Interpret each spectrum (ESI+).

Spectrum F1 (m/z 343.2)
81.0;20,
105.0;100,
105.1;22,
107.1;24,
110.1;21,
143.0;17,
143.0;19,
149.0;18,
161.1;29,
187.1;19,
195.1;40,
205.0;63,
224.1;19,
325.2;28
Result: Tentative composition C22H31O3+. Observed at 159 s.

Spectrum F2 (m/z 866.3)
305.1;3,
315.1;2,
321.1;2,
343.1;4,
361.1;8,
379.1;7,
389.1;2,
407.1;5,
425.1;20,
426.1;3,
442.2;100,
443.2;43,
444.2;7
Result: Tentative composition C40H52NO20+. This ion alone may not settle the call. Observed at 160 s.

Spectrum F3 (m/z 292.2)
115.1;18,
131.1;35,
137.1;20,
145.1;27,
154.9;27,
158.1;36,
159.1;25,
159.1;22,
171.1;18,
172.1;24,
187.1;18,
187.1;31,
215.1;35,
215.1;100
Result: Tentative composition C17H26NO3+. Observed at 163 s.

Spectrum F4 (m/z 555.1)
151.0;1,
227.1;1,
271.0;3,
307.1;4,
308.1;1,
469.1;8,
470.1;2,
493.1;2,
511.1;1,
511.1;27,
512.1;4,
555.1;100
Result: [M+Na]+ of C25H24O13; a weak lead is Maackiain-3-O-glucosyl-6''-O-malonate, O=C(O)CC(=O)OCC1OC(Oc2ccc3c(c2)OCC2c4cc5c(cc4OC32)OCO5)C(O)C(O)C1O or something close to it. Observed at 166 s.
Candidates for C25H24O13 [M+Na]+, with the chance of each: Maackiain-3-O-glucosyl-6''-O-malonate, O=C(O)CC(=O)OCC1OC(Oc2ccc3c(c2)OCC2c4cc5c(cc4OC32)OCO5)C(O)C(O)C1O, p=50%; COc1ccc(-c2cc(=O)c3c(O)cc(OC4OC(COC(=O)CC(=O)O)C(O)C(O)C4O)cc3o2)cc1, p=15%; Biochanin A 7-(6-malonylglucoside), COc1ccc(-c2coc3cc(OC4OC(COC(=O)CC(=O)O)C(O)C(O)C4O)cc(O)c3c2=O)cc1, p=13%; none of these, p=22%

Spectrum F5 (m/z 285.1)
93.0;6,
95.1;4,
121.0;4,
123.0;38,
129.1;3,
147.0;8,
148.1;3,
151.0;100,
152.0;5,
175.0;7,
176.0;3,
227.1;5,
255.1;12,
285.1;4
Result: [M+H]+ of C16H12O5; a weak lead is inermin, Oc1ccc2c(c1)OCC1c3cc4c(cc3OC21)OCO4 or something close to it. Observed at 167 s.
Candidates for C16H12O5 [M+H]+, with the chance of each: inermin, Oc1ccc2c(c1)OCC1c3cc4c(cc3OC21)OCO4, p=21%; none of these, p=79%

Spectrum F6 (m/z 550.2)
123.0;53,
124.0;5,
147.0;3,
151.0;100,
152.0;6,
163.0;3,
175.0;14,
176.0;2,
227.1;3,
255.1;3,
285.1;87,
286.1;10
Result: Likely Maackiain-3-O-glucosyl-6''-O-malonate, O=C(O)CC(=O)OCC1OC(Oc2ccc3c(c2)OCC2c4cc5c(cc4OC32)OCO5)C(O)C(O)C1O or a close isomer (C25H24O13, [M+NH4]+). Class: Isoflavonoids. Observed at 168 s.
Candidates for C25H24O13 [M+NH4]+, with the chance of each: Maackiain-3-O-glucosyl-6''-O-malonate, O=C(O)CC(=O)OCC1OC(Oc2ccc3c(c2)OCC2c4cc5c(cc4OC32)OCO5)C(O)C(O)C1O, p=79%; none of these, p=21%

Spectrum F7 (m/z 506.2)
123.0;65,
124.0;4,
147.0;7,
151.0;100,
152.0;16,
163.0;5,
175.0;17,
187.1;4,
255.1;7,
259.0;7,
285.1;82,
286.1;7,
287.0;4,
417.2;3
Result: [M+NH4]+ of C24H24O11; a weak lead is CC(=O)OCC1OC(Oc2ccc3c(c2)OCC2c4cc5c(cc4OC32)OCO5)C(O)C(O)C1O or something close to it. Observed at 175 s.
Candidates for C24H24O11 [M+NH4]+, with the chance of each: CC(=O)OCC1OC(Oc2ccc3c(c2)OCC2c4cc5c(cc4OC32)OCO5)C(O)C(O)C1O, p=19%; none of these, p=81%

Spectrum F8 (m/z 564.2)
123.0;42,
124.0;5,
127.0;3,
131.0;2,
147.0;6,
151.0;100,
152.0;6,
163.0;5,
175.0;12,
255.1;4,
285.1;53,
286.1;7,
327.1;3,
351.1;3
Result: Tentative composition C26H30NO13+. Observed at 178 s.

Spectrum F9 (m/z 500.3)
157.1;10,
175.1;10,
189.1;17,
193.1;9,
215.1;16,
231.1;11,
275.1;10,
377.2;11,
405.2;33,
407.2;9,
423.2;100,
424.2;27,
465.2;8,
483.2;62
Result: C28H38NO7+; most likely C28H34O7 as [M+NH4]+. No structure assigned. Observed at 191 s.
Candidates for C28H34O7 [M+NH4]+, with the chance of each: Gedunin, CC(=O)OC1CC2C(C)(C)C(=O)C=CC2(C)C2CCC3(C)C(c4ccoc4)OC(=O)C4OC43C12C, p=36%; CC(=O)OC1CC2C(C)(C)C(=O)C3OC3C2(C)C2CCC3(C)C(=CC(=O)OC3c3ccoc3)C12C, p=10%; Nimolicinol, CC(=O)OC1CC2C(C)(C)C(=O)C=CC2(C)C2CCC3(C)C(=CC(=O)OC3(O)c3ccoc3)C12C, p=6%; CC(=O)OC1CC2C(C)(C)C=CC(=O)C2(C)C2CCC3(C)C(c4ccoc4)OC(=O)C4OC43C12C, p=4%; none of these, p=44%

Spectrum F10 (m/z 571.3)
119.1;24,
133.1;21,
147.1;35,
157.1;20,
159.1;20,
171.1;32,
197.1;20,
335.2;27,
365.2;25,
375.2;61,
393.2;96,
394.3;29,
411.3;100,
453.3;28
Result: Tentative composition C33H47O8+. Observed at 216 s.
Candidates for C33H46O8 [M+H]+, with the chance of each: CC=C(C)C(=O)OC1C2OCC3(C)C(OC(C)=O)CC(O)C(C)(C23)C2CCC3(C)C(=CCC3C3COC(=O)C3)C12C, p=8%; CC(=O)OC1CC(OC(=O)C=C(C)C)C2(C)C3C(OCC13C)C(O)C1(C)C3=CCC(C4COC(=O)C4)C3(C)CCC12, p=6%; none of these, p=86%

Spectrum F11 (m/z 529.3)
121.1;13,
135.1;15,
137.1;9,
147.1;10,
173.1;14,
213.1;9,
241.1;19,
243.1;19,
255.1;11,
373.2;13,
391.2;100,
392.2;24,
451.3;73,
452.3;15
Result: Tentative composition C29H38NO8+. The selected precursor is its M+1 isotope peak. Observed at 219 s.

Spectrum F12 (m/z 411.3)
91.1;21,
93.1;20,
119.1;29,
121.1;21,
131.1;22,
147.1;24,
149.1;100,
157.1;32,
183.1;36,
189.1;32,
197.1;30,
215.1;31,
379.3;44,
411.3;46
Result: Tentative composition C27H39O3+. Observed at 251 s.

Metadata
MS platform: Maxis II HD Bruker q-TOF
Run details: run type: standard
Dataset: NIH NPAC ACONN Natural Products 2179 Standards analyzed by untargeted LC-MS/MS in positive ion mode part 2
Accession: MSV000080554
